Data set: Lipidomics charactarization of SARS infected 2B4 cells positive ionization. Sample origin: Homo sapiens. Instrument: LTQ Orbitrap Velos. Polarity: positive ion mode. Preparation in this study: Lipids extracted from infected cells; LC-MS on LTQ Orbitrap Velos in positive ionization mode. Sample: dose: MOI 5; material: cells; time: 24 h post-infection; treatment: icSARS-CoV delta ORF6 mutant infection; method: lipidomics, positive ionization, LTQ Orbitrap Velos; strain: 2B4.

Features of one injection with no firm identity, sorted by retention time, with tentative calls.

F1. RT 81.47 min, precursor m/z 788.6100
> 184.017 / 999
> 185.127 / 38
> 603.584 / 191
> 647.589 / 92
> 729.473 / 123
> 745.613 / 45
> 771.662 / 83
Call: Tentative composition C44H87NO8P+.

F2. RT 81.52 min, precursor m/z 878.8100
> 577.539 / 967
> 578.600 / 201
> 579.568 / 999 (C38H75O3+)
> 597.559 / 52
> 604.621 / 120
> 605.586 / 971
> 606.535 / 53
> 793.624 / 158
> 861.921 / 168
> 878.818 / 210 (C55H108NO6+ precursor)
Call: Tentative composition C55H108NO6+.

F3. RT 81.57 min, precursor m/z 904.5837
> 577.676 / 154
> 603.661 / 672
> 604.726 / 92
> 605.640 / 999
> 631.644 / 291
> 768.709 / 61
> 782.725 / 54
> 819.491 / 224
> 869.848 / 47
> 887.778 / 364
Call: Tentative composition C47H87NO13P+. A better scan would help confirm this.

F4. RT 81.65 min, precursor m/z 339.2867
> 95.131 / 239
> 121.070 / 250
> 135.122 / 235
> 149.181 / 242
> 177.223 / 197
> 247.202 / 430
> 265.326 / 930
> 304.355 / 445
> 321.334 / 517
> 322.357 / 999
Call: Tentative composition C21H39O3+. A better scan would help confirm this. Some main peaks are unassigned, so the spectrum may be mixed.

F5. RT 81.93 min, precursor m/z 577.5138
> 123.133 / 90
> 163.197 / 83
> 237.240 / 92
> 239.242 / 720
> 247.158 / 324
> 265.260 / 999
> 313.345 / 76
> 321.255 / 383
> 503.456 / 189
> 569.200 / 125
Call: Tentative composition C37H69O4+.

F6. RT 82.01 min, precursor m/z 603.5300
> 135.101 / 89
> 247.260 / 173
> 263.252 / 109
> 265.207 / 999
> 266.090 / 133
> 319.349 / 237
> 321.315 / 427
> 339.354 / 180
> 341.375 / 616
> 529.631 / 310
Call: Composition C39H71O4+; not identified further. A better scan would help confirm this.

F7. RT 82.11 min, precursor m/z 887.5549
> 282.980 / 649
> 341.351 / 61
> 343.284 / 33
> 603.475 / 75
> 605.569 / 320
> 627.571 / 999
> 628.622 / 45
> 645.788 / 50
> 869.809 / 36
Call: Tentative composition C47H84O13P+. A better scan would help confirm this.

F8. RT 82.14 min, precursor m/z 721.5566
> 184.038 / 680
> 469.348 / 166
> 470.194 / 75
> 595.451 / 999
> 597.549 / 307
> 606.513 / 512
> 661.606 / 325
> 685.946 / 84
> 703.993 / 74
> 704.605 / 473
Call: Tentative composition C42H78N2O5P+. A better scan would help confirm this.

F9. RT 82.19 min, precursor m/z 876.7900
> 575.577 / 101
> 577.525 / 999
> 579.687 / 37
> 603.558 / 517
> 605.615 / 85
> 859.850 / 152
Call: Composition C55H106NO6+; not identified further. A better scan would help confirm this.

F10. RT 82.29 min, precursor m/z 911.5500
> 283.023 / 338
> 627.621 / 55
> 629.676 / 136
> 649.574 / 37
> 650.599 / 69
> 651.567 / 999 (C44H75O3+)
Call: A weak lead: PI 38:3, C47H85O13P, [M+Na]+. A better scan would help confirm this.

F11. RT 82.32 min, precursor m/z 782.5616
> 184.022 / 138 (C7H6NO5+)
> 509.541 / 80
> 523.589 / 88
> 537.510 / 88
> 599.520 / 154
> 723.512 / 999 (C41H74NO7P+•)
> 724.595 / 105
Call: Tentative composition C44H81NO8P+.

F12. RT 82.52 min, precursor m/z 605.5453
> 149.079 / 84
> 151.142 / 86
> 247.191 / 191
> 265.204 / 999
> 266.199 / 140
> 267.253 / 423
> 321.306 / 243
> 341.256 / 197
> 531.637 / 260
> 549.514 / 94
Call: Tentative composition C39H73O4+.

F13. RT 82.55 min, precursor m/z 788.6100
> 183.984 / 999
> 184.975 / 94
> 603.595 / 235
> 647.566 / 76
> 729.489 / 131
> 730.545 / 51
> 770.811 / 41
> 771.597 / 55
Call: Tentative composition C44H87NO8P+. A better scan would help confirm this. Some main peaks are unassigned, so the spectrum may be mixed.

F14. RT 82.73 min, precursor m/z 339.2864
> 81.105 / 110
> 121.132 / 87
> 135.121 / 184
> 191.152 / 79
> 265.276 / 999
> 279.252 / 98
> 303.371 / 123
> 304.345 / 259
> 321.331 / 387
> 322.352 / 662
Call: Composition C21H39O3+; not identified further. A better scan would help confirm this. Some main peaks are unassigned, so the spectrum may be mixed.

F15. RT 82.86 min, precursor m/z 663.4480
> 95.085 / 36
> 383.137 / 114 (C22H24O4P+)
> 439.199 / 532 (C26H32O4P+)
> 495.261 / 999 (C30H40O4P+)
> 551.324 / 177 (C34H48O4P+)
Call: [M+H]+ of C42H63O4P; probably Tris(2,4-di-tert-butylphenyl)phosphate, CC(C)(C)c1ccc(OP(=O)(Oc2ccc(C(C)(C)C)cc2C(C)(C)C)Oc2ccc(C(C)(C)C)cc2C(C)(C)C)c(C(C)(C)C)c1 or a near isomer. Class: Organic phosphoric acids and derivatives.
Ranked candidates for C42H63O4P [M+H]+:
Tris(2,4-di-tert-butylphenyl)phosphate, CC(C)(C)c1ccc(OP(=O)(Oc2ccc(C(C)(C)C)cc2C(C)(C)C)Oc2ccc(C(C)(C)C)cc2C(C)(C)C)c(C(C)(C)C)c1 0.43
tris(3,5-ditert-butylphenyl) phosphate, CC(C)(C)c1cc(OP(=O)(Oc2cc(C(C)(C)C)cc(C(C)(C)C)c2)Oc2cc(C(C)(C)C)cc(C(C)(C)C)c2)cc(C(C)(C)C)c1 0.03
other 0.54

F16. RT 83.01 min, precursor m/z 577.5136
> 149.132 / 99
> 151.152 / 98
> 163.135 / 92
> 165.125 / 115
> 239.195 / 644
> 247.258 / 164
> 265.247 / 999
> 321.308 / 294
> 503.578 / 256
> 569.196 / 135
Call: Tentative composition C37H69O4+.

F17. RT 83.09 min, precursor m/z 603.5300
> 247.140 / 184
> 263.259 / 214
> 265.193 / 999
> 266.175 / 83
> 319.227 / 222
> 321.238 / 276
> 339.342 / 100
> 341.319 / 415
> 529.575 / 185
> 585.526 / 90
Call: Tentative composition C39H71O4+. A better scan would help confirm this.

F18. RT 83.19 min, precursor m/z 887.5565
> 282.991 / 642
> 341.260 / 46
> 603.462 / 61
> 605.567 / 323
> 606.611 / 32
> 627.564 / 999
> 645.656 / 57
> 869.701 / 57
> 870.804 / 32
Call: Tentative composition C47H84O13P+. A better scan would help confirm this.

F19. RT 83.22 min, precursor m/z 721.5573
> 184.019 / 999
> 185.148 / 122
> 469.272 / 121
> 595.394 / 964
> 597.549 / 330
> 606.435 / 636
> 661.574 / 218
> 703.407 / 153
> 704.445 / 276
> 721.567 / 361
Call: Tentative composition C42H78N2O5P+. A better scan would help confirm this.

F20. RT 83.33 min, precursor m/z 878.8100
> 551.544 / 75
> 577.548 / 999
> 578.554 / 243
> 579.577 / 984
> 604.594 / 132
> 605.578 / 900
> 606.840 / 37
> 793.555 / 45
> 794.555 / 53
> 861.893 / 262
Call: Composition C55H108NO6+; not identified further. A better scan would help confirm this.

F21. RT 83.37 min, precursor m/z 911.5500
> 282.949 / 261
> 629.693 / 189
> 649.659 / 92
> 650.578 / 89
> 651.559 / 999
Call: A weak lead: PI 38:3, C47H85O13P, [M+Na]+. A better scan would help confirm this.

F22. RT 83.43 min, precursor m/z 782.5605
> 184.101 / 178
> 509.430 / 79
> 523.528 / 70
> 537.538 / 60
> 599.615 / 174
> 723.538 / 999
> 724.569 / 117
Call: Tentative composition C44H81NO8P+. A better scan would help confirm this.

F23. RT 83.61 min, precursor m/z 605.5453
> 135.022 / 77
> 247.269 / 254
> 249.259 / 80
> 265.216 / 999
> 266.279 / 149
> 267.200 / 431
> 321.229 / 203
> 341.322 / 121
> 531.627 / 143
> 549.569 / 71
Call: Tentative composition C39H73O4+.

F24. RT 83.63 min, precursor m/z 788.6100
> 184.005 / 999
> 184.926 / 41
> 603.588 / 328
> 647.676 / 82
> 729.580 / 69
> 745.571 / 62 (C42H82O8P+)
> 770.494 / 31
> 771.729 / 48
Call: Tentative composition C44H87NO8P+. A better scan would help confirm this.

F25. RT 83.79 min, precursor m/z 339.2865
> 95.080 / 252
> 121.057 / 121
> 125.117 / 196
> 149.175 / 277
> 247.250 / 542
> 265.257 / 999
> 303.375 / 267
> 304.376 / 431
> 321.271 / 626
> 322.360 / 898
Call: Composition C21H39O3+; not identified further. A better scan would help confirm this. Some main peaks are unassigned, so the spectrum may be mixed.

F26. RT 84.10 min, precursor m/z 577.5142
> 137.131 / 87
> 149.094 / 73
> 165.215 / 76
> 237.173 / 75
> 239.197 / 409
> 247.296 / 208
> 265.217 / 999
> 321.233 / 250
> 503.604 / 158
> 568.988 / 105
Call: Tentative composition C37H69O4+. A better scan would help confirm this.

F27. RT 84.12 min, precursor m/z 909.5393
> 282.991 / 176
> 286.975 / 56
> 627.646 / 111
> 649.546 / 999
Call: Tentative composition C49H82O13P+. A better scan would help confirm this.

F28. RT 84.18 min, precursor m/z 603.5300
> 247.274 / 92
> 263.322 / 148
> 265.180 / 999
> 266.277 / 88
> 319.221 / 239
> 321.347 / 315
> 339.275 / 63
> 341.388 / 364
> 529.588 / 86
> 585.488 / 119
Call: Tentative composition C39H71O4+. A better scan would help confirm this.

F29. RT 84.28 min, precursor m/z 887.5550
> 283.018 / 602 (C8H12O9P+)
> 605.628 / 258
> 627.579 / 999
> 645.707 / 91
Call: A weak lead: PI 38:4, C47H83O13P, [M+H]+. A better scan would help confirm this.

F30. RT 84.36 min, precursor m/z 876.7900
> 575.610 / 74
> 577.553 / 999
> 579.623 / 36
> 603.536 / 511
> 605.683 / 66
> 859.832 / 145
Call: Tentative composition C55H106NO6+. A better scan would help confirm this.

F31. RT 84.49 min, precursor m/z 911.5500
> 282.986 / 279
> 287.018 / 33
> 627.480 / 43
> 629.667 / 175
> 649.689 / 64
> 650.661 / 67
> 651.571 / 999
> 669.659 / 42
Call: Tentative composition C47H85NaO13P+. A better scan would help confirm this.

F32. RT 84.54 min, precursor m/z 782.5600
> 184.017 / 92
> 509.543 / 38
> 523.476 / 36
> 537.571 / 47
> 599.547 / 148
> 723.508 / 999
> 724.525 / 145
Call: Tentative composition C42H82NNaO8P+. A better scan would help confirm this. Some main peaks are unassigned, so the spectrum may be mixed.

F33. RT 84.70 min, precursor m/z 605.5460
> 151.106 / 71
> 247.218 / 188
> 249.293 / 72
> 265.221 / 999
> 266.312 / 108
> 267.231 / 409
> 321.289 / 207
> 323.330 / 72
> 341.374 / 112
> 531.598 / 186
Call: Composition C39H73O4+; not identified further. A better scan would help confirm this.

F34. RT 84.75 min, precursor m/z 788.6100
> 183.990 / 999 (C7H5O4P+•)
> 603.689 / 284
> 647.609 / 104
> 729.497 / 47
> 745.580 / 30
> 770.715 / 68
> 771.626 / 58
Call: Tentative composition C44H87NO8P+. A better scan would help confirm this.
